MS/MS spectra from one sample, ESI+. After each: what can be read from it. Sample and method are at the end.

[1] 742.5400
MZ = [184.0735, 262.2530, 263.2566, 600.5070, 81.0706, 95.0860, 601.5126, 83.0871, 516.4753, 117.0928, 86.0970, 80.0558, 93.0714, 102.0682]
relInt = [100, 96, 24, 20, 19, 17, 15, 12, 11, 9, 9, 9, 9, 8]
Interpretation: Tentative composition C41H77NO8P+. Class: Glycerophospholipids. Eluted at 6.4 min.
Peaks: 81.0706 C6H9+; 86.0970 C5H12N+; 95.0860 C7H11+; 184.0735 C5H15NO4P+; 262.2530 C18H32N+

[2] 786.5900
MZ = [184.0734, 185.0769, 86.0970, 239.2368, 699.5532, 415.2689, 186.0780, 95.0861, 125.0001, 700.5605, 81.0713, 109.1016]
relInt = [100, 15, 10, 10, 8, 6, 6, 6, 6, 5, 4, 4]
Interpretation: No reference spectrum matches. No confident formula. Fragments with one fitting formula: 95.0861 C7H11+, 86.0970 C5H12N+. Eluted at 6.7 min.

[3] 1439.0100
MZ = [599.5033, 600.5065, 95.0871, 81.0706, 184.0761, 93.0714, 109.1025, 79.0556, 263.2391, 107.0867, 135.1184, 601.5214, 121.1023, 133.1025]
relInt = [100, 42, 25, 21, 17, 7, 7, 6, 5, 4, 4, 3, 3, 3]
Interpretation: Tentative composition C80H146NO16P2+. This ion alone may not settle the call. Much of the strong signal is not assigned to this ion. Eluted at 6.8 min.

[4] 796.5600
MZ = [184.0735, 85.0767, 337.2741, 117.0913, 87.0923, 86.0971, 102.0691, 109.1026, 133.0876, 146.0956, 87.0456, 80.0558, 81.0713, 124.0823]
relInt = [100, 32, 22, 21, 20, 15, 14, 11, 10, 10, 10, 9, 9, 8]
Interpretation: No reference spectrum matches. No confident formula. Fragments with one fitting formula: 117.0913 C6H13O2+, 87.0923 C4H11N2+, 86.0971 C5H12N+, 85.0767 C4H9N2+. Eluted at 6.9 min.

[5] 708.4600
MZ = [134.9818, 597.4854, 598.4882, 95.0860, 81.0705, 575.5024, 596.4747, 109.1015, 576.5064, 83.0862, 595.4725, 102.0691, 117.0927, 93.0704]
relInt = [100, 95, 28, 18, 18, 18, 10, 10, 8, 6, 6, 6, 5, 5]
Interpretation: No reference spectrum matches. No confident formula. Fragments with one fitting formula: 109.1015 C8H13+, 95.0860 C7H11+, 93.0704 C7H9+, 83.0862 C6H11+, 81.0705 C6H9+. Eluted at 7.1 min.

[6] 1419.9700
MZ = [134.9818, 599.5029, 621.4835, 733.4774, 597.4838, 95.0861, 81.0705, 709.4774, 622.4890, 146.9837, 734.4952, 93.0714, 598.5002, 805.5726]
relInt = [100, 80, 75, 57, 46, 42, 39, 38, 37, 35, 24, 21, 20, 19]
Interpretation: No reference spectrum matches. No confident formula. Fragments with one fitting formula: 95.0861 C7H11+, 81.0705 C6H9+. Eluted at 7.1 min.

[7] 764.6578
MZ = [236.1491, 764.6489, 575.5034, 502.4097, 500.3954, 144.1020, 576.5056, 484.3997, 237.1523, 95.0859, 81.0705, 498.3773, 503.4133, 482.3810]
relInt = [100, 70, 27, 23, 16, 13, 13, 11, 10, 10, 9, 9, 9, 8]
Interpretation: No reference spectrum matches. No confident formula. Fragments with one fitting formula: 95.0859 C7H11+, 81.0705 C6H9+. Eluted at 7.2 min.

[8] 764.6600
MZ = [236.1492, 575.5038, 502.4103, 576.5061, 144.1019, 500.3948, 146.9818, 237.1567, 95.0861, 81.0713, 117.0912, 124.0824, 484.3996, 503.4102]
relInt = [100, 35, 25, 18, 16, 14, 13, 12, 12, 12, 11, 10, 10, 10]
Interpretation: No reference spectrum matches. No confident formula. Fragments with one fitting formula: 95.0861 C7H11+. Eluted at 7.6 min.

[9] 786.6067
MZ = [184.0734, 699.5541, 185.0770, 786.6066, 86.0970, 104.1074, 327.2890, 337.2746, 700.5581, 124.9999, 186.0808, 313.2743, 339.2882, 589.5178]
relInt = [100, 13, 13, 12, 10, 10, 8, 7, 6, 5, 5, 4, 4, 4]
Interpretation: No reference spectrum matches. No confident formula. Fragments with one fitting formula: 104.1074 C5H14NO+, 86.0970 C5H12N+. Eluted at 7.6 min.

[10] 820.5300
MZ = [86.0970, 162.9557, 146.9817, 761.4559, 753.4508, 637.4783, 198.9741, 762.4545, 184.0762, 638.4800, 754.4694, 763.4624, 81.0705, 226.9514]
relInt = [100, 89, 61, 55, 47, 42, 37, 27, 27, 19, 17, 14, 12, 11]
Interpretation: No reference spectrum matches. No confident formula. Neutral losses: C3H9N to 761.4559. Fragments with one fitting formula: 86.0970 C5H12N+, 81.0705 C6H9+. Eluted at 7.8 min.

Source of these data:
Sample origin: Zea mays
Mass spectrometer: Q-Exactive
Sample: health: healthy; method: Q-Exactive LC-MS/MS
Data set: 3D-Maize I
MassIVE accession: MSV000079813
